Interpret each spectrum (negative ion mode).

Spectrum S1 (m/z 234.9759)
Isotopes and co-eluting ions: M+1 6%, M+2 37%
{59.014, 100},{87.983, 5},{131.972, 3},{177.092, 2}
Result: By mass alone: 59.014 C2H3O2-. Tentative formulas, best first: C6H4ClN2O6- (score 0.30, explains 87%). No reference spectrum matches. tR 7.6 min. Collision energy 35.

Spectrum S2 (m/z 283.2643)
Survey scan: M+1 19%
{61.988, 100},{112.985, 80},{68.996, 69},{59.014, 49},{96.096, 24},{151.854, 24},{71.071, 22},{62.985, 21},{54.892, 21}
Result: Best ion formula, uncertain: C18H35O2-. Some main peaks are unassigned, so the spectrum may be mixed. tR 7.6 min. Collision energy 35.

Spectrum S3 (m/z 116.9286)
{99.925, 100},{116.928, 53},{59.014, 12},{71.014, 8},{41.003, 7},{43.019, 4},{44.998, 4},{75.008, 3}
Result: Formula: undetermined. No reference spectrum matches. tR 7.6 min. Collision energy 35.

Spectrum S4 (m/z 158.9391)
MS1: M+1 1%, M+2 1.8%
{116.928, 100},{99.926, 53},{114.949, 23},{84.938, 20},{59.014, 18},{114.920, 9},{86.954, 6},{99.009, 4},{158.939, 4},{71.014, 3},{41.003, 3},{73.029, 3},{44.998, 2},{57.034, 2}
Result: Reads as inorganic or metal-containing ion. tR 7.6 min. Collision energy 35.

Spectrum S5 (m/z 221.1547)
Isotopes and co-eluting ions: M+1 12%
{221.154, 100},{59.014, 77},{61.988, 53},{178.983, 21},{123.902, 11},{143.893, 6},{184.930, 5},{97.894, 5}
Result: The ion is C14H21O2-. tR 7.6 min. Collision energy 35.

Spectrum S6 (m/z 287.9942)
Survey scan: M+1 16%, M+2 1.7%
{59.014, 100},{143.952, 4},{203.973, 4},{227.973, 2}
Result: By mass alone: 59.014 C2H3O2-. Tentative formulas, best first: C8H8N3O5P2- (score 0.31, explains 100%). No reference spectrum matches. tR 7.6 min. Collision energy 35.

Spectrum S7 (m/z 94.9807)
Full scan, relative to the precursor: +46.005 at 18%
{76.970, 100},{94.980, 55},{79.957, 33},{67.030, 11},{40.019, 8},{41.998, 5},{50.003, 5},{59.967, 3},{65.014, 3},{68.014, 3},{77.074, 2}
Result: Best ion formula, uncertain: CH3O3S-. May be an in-source fragment. tR 7.6 min. Collision energy 35.
Assigned peaks: m/z 76.970 CHO2S-; m/z 94.980 CH3O3S- (precursor)

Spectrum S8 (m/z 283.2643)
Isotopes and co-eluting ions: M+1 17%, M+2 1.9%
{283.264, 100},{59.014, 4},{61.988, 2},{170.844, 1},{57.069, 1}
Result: The ion is C18H35O2-. tR 7.6 min. Collision energy 35.

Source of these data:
Species: Homo sapiens
Mass spectrometer: Thermo Orbitrap Fusion Lumos Tribrid
Study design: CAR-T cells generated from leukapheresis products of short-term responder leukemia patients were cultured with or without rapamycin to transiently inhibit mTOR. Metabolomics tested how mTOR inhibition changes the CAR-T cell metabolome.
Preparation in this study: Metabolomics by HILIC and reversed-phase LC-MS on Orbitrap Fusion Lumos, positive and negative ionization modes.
Treatment: rapamycin (mTOR inhibitor)
Method: HILIC negative mode
Health: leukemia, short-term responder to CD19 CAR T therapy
Material: CAR-T cells
Data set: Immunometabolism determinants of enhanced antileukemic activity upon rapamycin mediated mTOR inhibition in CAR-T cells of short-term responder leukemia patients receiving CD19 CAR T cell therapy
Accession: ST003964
